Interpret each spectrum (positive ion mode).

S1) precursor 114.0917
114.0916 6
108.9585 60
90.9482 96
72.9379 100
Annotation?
Best ion formula, uncertain: C6H12NO+. Some main peaks are unassigned, so the spectrum may be mixed. Observed at 3.9 min.

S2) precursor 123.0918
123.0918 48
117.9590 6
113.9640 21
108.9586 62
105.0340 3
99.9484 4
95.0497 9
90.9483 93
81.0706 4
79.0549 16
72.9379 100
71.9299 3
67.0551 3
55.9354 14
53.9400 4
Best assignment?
Best ion formula, uncertain: C7H11N2+. The call may need more than this one scan. Some main peaks are unassigned, so the spectrum may be mixed. Observed at 4.0 min.

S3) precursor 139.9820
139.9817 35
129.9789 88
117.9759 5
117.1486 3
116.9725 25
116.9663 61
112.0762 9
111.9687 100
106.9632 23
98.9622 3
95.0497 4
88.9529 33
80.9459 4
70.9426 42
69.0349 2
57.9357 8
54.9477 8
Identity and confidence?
Likely inorganic or metal-containing ion. (p = 0.80). Observed at 4.0 min.

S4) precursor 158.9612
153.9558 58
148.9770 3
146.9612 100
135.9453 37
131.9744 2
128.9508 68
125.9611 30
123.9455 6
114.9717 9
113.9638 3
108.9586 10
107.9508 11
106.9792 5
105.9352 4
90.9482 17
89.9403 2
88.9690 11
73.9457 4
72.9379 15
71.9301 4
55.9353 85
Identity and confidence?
Likely inorganic or metal-containing ion. (p = 0.80). Observed at 4.0 min.

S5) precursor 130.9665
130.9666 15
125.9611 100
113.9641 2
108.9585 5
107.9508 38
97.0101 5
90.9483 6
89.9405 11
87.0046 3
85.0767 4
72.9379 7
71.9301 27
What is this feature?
Likely inorganic or metal-containing ion. (p = 0.80). Observed at 4.1 min.

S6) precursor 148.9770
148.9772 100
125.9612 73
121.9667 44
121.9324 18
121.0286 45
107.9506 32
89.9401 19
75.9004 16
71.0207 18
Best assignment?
Likely inorganic or metal-containing ion. (p = 0.65). Observed at 4.1 min.

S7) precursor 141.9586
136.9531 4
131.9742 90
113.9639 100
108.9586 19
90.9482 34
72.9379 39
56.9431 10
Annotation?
Likely inorganic or metal-containing ion. (p = 0.80). Observed at 4.2 min.

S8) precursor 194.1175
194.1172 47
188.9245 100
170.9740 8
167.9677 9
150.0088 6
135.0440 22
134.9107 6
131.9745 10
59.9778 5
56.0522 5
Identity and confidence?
Best ion formula, uncertain: C11H16NO2+. The call may need more than this one scan. Some main peaks are unassigned, so the spectrum may be mixed. Observed at 4.2 min.

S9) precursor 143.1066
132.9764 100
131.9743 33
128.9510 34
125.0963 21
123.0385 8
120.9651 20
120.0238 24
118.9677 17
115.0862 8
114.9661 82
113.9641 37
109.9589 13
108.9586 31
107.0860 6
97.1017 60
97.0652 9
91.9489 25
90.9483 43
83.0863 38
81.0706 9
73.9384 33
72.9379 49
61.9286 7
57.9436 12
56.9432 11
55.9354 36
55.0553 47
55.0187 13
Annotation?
Ion C8H15O2+, likely [M+H]+ of C8H14O2; structure open. Some main peaks are unassigned, so the spectrum may be mixed. Observed at 4.3 min.

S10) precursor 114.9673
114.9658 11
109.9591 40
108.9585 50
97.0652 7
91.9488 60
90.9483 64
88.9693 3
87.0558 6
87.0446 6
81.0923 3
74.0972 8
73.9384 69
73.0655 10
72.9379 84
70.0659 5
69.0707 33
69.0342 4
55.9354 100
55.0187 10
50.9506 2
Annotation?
Likely inorganic or metal-containing ion. (p = 0.80). Observed at 4.3 min.

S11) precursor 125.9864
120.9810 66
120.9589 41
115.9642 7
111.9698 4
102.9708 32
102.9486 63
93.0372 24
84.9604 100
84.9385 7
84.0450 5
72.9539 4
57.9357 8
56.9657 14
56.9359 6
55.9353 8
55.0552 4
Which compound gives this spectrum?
Likely inorganic or metal-containing ion. (p = 0.80). Observed at 4.4 min.

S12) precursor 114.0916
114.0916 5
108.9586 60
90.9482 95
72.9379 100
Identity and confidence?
Best ion formula, uncertain: C6H12NO+. Some main peaks are unassigned, so the spectrum may be mixed. Observed at 4.4 min.

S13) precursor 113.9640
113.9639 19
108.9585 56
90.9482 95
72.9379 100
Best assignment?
Likely iron adduct ion: FeC2H4NO+. (p = 0.97). Observed at 4.4 min.

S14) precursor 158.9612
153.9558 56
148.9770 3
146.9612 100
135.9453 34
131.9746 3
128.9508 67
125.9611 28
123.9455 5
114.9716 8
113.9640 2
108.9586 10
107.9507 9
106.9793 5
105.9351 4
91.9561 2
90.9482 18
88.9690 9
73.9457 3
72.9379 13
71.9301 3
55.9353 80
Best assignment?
Likely inorganic or metal-containing ion. (p = 0.80). Observed at 4.4 min.

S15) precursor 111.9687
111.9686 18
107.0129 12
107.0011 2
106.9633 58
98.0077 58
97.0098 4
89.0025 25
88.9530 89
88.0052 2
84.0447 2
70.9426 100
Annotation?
Likely inorganic or metal-containing ion. (p = 0.80). Observed at 4.4 min.

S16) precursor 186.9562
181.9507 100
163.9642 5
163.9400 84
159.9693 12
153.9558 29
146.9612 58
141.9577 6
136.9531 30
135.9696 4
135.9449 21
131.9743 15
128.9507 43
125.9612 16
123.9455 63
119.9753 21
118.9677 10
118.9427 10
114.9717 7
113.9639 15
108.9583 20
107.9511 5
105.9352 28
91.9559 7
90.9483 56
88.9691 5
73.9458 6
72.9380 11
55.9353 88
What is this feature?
Likely inorganic or metal-containing ion. (p = 0.80). Observed at 4.4 min.

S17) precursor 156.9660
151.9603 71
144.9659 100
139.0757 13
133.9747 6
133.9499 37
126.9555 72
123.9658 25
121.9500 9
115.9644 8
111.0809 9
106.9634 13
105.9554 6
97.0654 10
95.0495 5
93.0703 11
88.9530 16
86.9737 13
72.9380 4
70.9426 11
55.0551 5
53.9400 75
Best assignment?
Likely inorganic or metal-containing ion. (p = 0.80). Observed at 4.5 min.

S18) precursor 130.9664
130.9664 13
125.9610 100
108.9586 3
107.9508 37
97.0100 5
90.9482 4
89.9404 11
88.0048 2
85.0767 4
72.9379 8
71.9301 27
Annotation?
Likely inorganic or metal-containing ion. (p = 0.80). Observed at 4.5 min.

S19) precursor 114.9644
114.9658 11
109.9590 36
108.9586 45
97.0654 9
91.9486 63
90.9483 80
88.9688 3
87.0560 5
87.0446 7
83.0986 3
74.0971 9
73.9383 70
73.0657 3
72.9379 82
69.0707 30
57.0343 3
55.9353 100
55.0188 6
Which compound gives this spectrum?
Likely inorganic or metal-containing ion. (p = 0.80). Observed at 4.5 min.

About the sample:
MS platform: Q Exactive
Method: iterative inclusion list acquisition
Run type: blank
Data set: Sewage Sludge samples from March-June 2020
